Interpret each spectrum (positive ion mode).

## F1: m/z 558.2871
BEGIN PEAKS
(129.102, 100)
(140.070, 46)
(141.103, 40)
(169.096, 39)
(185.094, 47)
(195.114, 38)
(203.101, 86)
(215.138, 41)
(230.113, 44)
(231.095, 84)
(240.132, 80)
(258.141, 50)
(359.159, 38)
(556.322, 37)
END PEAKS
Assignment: By mass alone: 141.103 C7H13N2O+. Elutes at 3.0 min.

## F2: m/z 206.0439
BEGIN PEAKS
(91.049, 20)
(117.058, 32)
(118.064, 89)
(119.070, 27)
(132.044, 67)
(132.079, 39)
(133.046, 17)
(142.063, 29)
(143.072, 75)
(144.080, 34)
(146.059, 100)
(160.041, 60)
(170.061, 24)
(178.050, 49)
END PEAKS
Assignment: Ion C10H8NO4+, likely [M+H]+ of C10H7NO4; structure open. Much of the strong signal is not assigned to this ion. Elutes at 1.3 min.

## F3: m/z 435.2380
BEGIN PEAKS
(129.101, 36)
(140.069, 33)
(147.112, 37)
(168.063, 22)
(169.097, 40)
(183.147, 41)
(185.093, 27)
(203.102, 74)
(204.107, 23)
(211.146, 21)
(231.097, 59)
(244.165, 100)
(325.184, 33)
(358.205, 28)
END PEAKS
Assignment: Likely magnesium adduct ion: MgC15H38N3O8Na+. (p = 0.59). Elutes at 1.7 min.

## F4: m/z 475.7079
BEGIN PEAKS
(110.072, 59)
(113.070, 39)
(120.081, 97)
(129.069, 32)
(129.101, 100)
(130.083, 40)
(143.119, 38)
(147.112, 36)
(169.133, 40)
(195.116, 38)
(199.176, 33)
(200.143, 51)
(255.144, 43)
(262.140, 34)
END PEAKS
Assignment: Unassigned. Elutes at 2.7 min.

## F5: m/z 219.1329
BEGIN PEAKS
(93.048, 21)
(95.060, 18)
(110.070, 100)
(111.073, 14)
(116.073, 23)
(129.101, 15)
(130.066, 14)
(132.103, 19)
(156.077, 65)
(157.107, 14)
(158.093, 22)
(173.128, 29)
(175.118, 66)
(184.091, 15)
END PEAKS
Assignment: Tentative composition C9H19N2O4+. A better scan would help confirm this. Much of the strong signal is not assigned to this ion. Elutes at 0.6 min.

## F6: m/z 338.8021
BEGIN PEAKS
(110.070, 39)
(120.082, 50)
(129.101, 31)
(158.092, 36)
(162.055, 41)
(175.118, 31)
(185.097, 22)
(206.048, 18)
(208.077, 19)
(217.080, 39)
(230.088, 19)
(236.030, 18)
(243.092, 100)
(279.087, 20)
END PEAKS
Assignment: Not annotated. Elutes at 2.6 min.

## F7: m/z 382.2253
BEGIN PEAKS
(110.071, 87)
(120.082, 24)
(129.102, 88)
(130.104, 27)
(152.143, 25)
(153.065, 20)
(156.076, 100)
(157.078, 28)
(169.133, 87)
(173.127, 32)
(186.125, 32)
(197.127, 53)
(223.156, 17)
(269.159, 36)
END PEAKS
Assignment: By mass alone: 152.143 C10H18N+. Elutes at 2.4 min.

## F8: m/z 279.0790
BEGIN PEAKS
(110.068, 21)
(120.081, 14)
(129.103, 11)
(132.011, 39) (C4H6NO2S+)
(146.058, 51)
(147.063, 12)
(148.075, 41) (C9H10NO+)
(149.024, 29) (C8H5O3+)
(157.050, 12)
(160.075, 19) (C10H10NO+)
(173.029, 16)
(174.079, 25)
(190.031, 100) (C10H8NOS+)
(192.047, 13) (C10H10NOS+)
END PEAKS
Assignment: [M+H]+ of C13H14N2O3S, probably O=C(O)C1CSC(Cc2c[nH]c3ccc(O)cc23)N1. Likely class: Carboxylic acids and derivatives. (p = 0.70). Elutes at 1.2 min.
Structure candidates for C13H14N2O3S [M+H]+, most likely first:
- O=C(O)C1CSC(Cc2c[nH]c3ccc(O)cc23)N1 70%
- not listed 30%

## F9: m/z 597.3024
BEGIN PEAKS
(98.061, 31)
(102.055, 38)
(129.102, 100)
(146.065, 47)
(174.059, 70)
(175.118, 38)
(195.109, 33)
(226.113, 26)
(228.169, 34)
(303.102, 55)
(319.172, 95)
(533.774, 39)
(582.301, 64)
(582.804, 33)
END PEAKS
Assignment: By mass alone: 102.055 C4H8NO2+, 98.061 C5H8NO+. Elutes at 3.1 min.

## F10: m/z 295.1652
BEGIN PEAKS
(109.103, 10)
(110.096, 11) (C7H12N+)
(119.049, 19) (C8H7O+)
(120.079, 16)
(129.103, 8)
(130.970, 8)
(136.075, 100) (C8H10NO+)
(137.077, 10)
(151.050, 9) (C7H7N2O2+)
(166.060, 9)
(170.055, 12)
(173.095, 10) (C12H13O+)
(221.813, 9)
(224.125, 8) (C12H18NO3+)
END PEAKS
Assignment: [M+H]+ of C15H22N2O4; a weak lead is H-Tyr-Leu-OH, CC(C)CC(NC(=O)C(N)Cc1ccc(O)cc1)C(=O)O or something close to it. (p = 0.66). Elutes at 2.1 min.
Structure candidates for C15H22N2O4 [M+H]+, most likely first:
- CC(C)CC(NC(=O)C(N)Cc1cccc(O)c1)C(=O)O (in silico) 5%
- H-Tyr-Leu-OH, CC(C)CC(NC(=O)C(N)Cc1ccc(O)cc1)C(=O)O 3%
- CCCCC(NC(=O)C(N)Cc1ccc(O)cc1)C(=O)O 3%
- not listed 89%

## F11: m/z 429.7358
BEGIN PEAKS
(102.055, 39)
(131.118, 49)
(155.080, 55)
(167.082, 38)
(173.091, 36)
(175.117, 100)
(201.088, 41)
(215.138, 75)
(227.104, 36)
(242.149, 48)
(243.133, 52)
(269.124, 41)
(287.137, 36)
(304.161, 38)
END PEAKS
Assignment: By mass alone: 102.055 C4H8NO2+. Elutes at 2.6 min.

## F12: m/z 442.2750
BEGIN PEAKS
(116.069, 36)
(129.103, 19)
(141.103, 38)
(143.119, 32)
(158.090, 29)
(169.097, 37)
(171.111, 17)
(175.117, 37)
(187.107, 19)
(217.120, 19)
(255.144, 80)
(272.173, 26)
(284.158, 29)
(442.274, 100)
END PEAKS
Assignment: By mass alone: 143.119 C7H15N2O+, 116.069 C5H10NO2+. Elutes at 0.7 min.

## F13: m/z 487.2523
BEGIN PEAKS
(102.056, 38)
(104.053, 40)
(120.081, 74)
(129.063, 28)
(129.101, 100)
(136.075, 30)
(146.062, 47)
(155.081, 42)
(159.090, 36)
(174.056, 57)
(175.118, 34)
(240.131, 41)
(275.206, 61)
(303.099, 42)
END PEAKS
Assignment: By mass alone: 102.056 C4H8NO2+. Elutes at 2.9 min.

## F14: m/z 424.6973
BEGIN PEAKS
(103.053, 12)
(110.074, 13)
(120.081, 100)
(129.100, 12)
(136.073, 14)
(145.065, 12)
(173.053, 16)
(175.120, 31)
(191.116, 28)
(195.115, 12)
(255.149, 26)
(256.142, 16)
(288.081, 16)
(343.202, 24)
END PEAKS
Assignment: Not annotated. Elutes at 1.1 min.

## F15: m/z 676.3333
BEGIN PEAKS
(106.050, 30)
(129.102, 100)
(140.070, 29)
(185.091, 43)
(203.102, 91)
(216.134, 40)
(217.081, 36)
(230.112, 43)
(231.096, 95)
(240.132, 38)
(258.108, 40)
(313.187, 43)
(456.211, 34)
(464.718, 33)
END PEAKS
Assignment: By mass alone: 106.050 C3H8NO3+. Elutes at 3.1 min.

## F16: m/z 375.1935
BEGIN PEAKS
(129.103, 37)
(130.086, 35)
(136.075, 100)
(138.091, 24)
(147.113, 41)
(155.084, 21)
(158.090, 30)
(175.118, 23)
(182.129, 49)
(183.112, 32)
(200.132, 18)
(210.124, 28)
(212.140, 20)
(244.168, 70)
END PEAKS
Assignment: No confident match or formula. Elutes at 0.7 min.

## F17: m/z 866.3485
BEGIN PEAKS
(207.111, 18)
(227.101, 34)
(245.182, 20) (C8H21N8O+)
(284.123, 16)
(355.157, 18)
(407.153, 19)
(442.193, 23)
(460.202, 100)
(461.206, 22)
(622.032, 21)
(633.245, 21)
(761.310, 25)
(762.309, 14)
(866.350, 71) (C36H52N9O16+ (precursor))
END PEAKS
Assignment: Tentative composition C36H52N9O16+. (p = 0.65). Elutes at 2.9 min.

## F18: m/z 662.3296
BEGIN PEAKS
(129.102, 100)
(136.074, 41)
(159.077, 27) (C6H11N2O3+)
(183.148, 37) (C10H19N2O+)
(187.070, 27)
(195.077, 40) (C9H11N2O3+)
(212.101, 40) (C9H14N3O3+)
(216.133, 36) (C9H18N3O3+)
(217.084, 34)
(266.149, 61) (C13H20N3O3+)
(307.176, 40)
(308.160, 78)
(313.187, 34)
(325.187, 66)
END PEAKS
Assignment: Tentative composition C27H48N7O12+. (p = 0.66). Elutes at 3.1 min.

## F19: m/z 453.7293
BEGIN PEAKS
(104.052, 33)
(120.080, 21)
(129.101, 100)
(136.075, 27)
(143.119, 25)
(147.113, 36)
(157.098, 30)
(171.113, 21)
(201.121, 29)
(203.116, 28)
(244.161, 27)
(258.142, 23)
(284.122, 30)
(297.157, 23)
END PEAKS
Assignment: No annotation. Elutes at 3.1 min.

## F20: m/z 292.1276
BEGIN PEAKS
(103.054, 30) (C8H7+)
(110.067, 15)
(120.080, 100)
(129.100, 14)
(131.051, 14)
(136.074, 27) (C8H10NO+)
(144.081, 14) (C10H10N+)
(146.061, 33)
(166.085, 29) (C9H12NO2+)
(170.058, 17)
(186.094, 39)
(188.069, 84) (C11H10NO2+)
(232.095, 16) (C13H14NO3+)
(278.104, 14)
END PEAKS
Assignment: Ion C14H18N3O4+, likely [M+H]+ of C14H17N3O4; structure open. A better scan would help confirm this. (p = 0.70). Elutes at 1.6 min.
Structure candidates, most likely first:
- NC(CO)C(=O)NC(Cc1c[nH]c2ccccc12)C(=O)O as [M+H]+ 15%
- 2-(ethenoxycarbonylamino)-3-(1H-indol-3-yl)propanoic acid, C=COC(=O)NC(Cc1c[nH]c2ccccc12)C(=O)O as [M+NH4]+ 4%
- not listed 81%

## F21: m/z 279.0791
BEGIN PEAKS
(110.070, 22)
(120.081, 44)
(132.012, 35) (C4H6NO2S+)
(133.050, 20)
(134.058, 25) (C8H8NO+)
(146.058, 36)
(148.077, 100) (C9H10NO+)
(149.022, 38) (C8H5O3+)
(157.051, 19)
(164.015, 19) (C8H6NOS+)
(174.078, 55)
(175.085, 34) (C10H11N2O+)
(190.031, 83) (C10H8NOS+)
(192.046, 20) (C10H10NOS+)
END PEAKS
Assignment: Ion C13H15N2O3S+, likely [M+H]+ of C13H14N2O3S; structure open. (p = 0.76). Elutes at 1.1 min.
Structure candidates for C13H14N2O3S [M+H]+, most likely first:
- O=C(O)C1CSC(Cc2c[nH]c3ccc(O)cc23)N1 54%
- not listed 46%

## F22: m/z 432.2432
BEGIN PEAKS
(110.071, 23) (C5H8N3+)
(129.063, 24)
(129.102, 28)
(130.049, 23) (C5H8NO3+)
(136.060, 22)
(141.062, 31)
(173.089, 22)
(173.129, 27) (C8H17N2O2+)
(196.143, 100) (C10H18N3O+)
(197.126, 85)
(198.131, 25)
(201.125, 26)
(214.155, 95) (C10H20N3O2+)
(242.147, 47)
END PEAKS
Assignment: Ion C18H34N5O7+, likely [M+H]+ of C18H33N5O7; structure open. A better scan would help confirm this. (p = 0.89). Elutes at 0.7 min.
Structure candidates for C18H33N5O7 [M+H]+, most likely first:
- CC(C)CC(NC(=O)C(N)CCC(N)=O)C(=O)NC(C)C(=O)NC(C(=O)O)C(C)O (in silico) 10%
- CCC(C)C(NC(=O)C(N)CCC(N)=O)C(=O)NC(C)C(=O)NC(C(=O)O)C(C)O (in silico) 5%
- not listed 85%

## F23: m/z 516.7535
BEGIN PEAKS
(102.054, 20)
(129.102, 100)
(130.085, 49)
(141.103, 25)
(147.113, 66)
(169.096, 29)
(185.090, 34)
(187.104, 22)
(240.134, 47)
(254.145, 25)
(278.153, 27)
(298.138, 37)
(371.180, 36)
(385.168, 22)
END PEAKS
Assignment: By mass alone: 141.103 C7H13N2O+, 102.054 C4H8NO2+. Elutes at 1.7 min.

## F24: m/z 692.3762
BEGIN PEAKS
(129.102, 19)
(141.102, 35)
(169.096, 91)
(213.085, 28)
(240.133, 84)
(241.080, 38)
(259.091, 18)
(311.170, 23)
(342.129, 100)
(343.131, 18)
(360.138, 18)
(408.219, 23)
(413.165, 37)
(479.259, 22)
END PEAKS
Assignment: No confident match or formula. Elutes at 3.0 min.

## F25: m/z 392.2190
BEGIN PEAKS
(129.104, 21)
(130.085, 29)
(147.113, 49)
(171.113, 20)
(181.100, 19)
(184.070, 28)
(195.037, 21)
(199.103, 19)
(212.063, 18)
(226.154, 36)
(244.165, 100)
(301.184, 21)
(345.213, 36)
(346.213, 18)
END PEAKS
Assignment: Precursor loses CH2O2 to 346.213. Elutes at 1.9 min.

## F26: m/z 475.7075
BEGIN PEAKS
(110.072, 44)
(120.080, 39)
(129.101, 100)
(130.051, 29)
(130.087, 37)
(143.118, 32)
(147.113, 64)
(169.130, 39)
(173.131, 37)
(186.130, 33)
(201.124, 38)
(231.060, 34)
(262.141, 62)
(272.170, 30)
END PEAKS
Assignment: By mass alone: 130.087 C6H12NO2+. Elutes at 2.7 min.

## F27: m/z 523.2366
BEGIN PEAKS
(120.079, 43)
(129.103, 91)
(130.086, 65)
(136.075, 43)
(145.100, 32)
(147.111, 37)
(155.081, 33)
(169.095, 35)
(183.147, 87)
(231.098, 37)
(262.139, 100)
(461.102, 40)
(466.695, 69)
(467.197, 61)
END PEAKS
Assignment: Unknown. Elutes at 2.9 min.

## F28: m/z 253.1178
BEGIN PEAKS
(93.068, 6) (C7H9+)
(103.054, 17) (C8H7+)
(110.069, 4)
(120.081, 100)
(121.081, 6)
(131.048, 5) (C9H7O+)
(132.079, 4)
(136.075, 5) (C8H10NO+)
(139.088, 4)
(144.079, 7) (C10H10N+)
(149.060, 4)
(162.088, 5)
(166.084, 35) (C9H12NO2+)
(167.089, 5)
END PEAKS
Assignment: [M+H]+ of C12H16N2O4; a weak lead is Ser-phe, NC(CO)C(=O)NC(Cc1ccccc1)C(=O)O or something close to it. (p = 0.63). Elutes at 0.8 min.
Structure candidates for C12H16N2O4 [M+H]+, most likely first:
- Ser-phe, NC(CO)C(=O)NC(Cc1ccccc1)C(=O)O 63%
- not listed 37%

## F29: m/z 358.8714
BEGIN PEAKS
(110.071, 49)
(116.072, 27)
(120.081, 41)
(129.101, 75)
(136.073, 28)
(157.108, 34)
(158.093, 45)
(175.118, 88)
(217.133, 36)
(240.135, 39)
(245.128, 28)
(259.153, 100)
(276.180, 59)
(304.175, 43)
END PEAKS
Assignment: Not annotated. Elutes at 2.7 min.

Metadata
Source: Mus musculus
Instrument: maXis
Preparation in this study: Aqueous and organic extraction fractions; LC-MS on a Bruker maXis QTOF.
Run details: extract: aqueous
Title: Mouse dataset
